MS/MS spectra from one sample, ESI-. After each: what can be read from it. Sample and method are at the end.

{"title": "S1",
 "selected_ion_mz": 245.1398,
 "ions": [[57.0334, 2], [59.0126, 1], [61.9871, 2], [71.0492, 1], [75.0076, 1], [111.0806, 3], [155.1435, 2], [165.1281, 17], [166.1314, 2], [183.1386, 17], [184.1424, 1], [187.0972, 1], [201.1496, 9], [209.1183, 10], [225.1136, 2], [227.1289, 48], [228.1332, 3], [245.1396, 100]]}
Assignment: [M-H]- of C12H22O5; a weak lead is 5-hydroxydodecanedioic acid, O=C(O)CCCCCCC(O)CCCC(=O)O or something close to it. Collision energy 27.5.
Peak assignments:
  165.1281: C11H17O- (loss of CH4O4)
  183.1386: C11H19O2- (loss of CH2O3)
  201.1496: C11H21O3- (loss of CO2)
  209.1183: C12H17O3- (loss of 2 H2O)
  227.1289: C12H19O4- (loss of H2O)
  245.1396: C12H21O5- (precursor)
Structure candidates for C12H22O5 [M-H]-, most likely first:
  20% 5-hydroxydodecanedioic acid, O=C(O)CCCCCCC(O)CCCC(=O)O
  16% 6-hydroxydodecanedioic acid, O=C(O)CCCCCC(O)CCCCC(=O)O
  6% 4-hydroxydodecanedioic acid, O=C(O)CCCCCCCC(O)CCC(=O)O (in silico)
  58% not listed

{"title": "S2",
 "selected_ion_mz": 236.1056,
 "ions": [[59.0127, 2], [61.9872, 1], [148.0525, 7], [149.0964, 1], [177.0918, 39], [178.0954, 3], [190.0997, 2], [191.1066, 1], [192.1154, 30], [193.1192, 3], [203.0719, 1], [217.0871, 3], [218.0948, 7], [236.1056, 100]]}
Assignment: Neutral losses: H2O to 218.0948, CO2 to 192.1154. Collision energy 27.5.

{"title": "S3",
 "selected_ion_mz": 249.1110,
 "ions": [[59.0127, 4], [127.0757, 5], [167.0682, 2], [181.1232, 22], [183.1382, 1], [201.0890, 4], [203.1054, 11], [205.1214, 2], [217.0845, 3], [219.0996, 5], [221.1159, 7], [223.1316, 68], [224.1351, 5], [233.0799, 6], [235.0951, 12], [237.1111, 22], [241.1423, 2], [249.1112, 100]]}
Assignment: Neutral losses: CO to 221.1159, CH2O2 to 203.1054. Collision energy 27.5.

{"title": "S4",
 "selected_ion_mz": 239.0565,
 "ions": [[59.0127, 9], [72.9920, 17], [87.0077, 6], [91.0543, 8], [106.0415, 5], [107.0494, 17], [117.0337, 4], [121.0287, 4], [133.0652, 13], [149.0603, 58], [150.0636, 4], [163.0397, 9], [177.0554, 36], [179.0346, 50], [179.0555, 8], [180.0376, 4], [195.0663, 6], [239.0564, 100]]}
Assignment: Neutral losses: CO2 to 195.0663, C2H4O2 to 179.0346. Low-mass fragments fit 106.0415 C5H4N3-. Collision energy 27.5.

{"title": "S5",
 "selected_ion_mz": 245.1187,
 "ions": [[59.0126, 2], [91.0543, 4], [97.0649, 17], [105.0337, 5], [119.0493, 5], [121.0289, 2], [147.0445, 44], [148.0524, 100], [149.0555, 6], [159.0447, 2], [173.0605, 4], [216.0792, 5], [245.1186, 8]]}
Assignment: Tentative composition C15H17O3-. Collision energy 27.5.
Peak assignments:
  147.0445: C9H7O2- (loss of C6H10O)
  148.0524: C9H8O2-•
  245.1186: C15H17O3- (precursor)

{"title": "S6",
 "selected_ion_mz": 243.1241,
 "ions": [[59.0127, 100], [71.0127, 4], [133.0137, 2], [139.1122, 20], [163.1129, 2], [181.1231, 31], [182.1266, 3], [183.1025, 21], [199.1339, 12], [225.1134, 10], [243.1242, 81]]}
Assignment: Neutral losses: CO2 to 199.1339, C2H4O2 to 183.1025. Collision energy 27.5.

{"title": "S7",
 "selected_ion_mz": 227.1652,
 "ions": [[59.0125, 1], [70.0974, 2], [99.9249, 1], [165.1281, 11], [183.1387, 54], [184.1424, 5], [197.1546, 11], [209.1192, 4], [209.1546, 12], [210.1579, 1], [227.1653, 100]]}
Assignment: A weak lead: FA 13:1;O, C13H24O3, [M-H]-. Collision energy 27.5.
Peak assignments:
  165.1281: C11H17O- (loss of C2H6O2)
  183.1387: C11H19O2- (loss of C2H4O)
  197.1546: C12H21O2- (loss of CH2O)
  209.1546: C13H21O2- (loss of H2O)
  227.1653: C13H23O3- (precursor)

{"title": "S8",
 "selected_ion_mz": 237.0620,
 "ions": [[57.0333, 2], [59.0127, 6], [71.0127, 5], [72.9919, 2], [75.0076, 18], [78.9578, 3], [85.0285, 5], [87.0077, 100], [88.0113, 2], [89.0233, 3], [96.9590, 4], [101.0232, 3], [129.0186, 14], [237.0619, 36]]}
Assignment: Ranked ion formulas (unconfirmed): C9H9N4O4-, score 0.63. Top candidate: [M-H]- of C9H10N4O4. Collision energy 27.5.

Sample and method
Species named by the depositors: Lespedeza thunbergii subsp. Formosa
Acquired on: Q Exactive
Dataset: Reference metabolome of Lespedeza thunbergii subsp. Formosa, several tissues, redundant spectra removed
